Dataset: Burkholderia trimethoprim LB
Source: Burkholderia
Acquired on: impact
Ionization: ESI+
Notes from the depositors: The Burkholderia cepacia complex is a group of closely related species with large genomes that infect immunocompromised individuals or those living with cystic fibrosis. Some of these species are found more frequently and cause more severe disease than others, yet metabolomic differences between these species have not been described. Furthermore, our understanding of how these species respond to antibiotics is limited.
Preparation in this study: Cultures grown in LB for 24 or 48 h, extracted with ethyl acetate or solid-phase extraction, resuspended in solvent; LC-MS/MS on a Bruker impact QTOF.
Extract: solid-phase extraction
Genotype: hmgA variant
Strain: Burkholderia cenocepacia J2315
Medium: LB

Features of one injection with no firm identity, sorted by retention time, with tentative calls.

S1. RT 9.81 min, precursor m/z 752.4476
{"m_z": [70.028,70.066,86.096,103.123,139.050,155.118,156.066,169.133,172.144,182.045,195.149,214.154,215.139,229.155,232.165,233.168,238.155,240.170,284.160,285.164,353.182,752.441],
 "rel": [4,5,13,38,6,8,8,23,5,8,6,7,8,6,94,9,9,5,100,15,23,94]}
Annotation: Small ions: 172.144 C8H18N3O+, 169.133 C9H17N2O+, 156.066 C7H10NO3+, 155.118 C8H15N2O+, 139.050 C6H7N2O2+, 103.123 C5H15N2+, 86.096 C5H12N+.

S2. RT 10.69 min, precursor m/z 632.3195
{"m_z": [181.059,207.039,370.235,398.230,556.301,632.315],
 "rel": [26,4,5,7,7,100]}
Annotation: Tentative formulas, best first: C28H52NNaO11P+ (100% of fragment height).

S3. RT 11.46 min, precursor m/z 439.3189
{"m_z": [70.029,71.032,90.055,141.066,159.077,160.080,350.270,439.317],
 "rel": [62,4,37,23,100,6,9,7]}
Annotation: Ion formula probably C24H43N2O5+.
Peak formulas, by exact mass: 439.317 = C24H43N2O5+ precursor; 350.270 = C21H36NO3+ loss of C3H7NO2; 159.077 = C6H11N2O3+; 141.066 = C6H9N2O2+; 90.055 = C3H8NO2+; 70.029 = C3H4NO+

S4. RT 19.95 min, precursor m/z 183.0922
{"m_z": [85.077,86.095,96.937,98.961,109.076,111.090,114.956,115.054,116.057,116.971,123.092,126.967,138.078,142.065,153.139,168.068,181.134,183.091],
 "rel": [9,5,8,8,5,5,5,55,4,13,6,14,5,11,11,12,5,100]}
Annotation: [M+H]+ of C12H10N2; a weak lead is Harman, Cc1nccc2c1[nH]c1ccccc12 or something close to it.
Peak formulas, by exact mass: 183.091 = C12H11N2+ precursor; 168.068 = C11H8N2+•; 142.065 = C10H8N+ loss of C2H3N; 115.054 = C9H7+ loss of C3H4N2
Chance of each structure for C12H10N2 [M+H]+: Harman, Cc1nccc2c1[nH]c1ccccc12, p=43%; something else, p=57%

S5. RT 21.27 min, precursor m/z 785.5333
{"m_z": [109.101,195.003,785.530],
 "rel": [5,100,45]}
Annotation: Ion formula probably C41H79NaO10P+.
Peak formulas, by exact mass: 785.530 = C41H79NaO10P+ precursor; 195.003 = C3H9NaO6P+; 109.101 = C8H13+

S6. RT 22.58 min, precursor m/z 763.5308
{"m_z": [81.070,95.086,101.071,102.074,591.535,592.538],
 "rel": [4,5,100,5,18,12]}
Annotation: Small ions: 101.071 C4H9N2O+, 95.086 C7H11+.
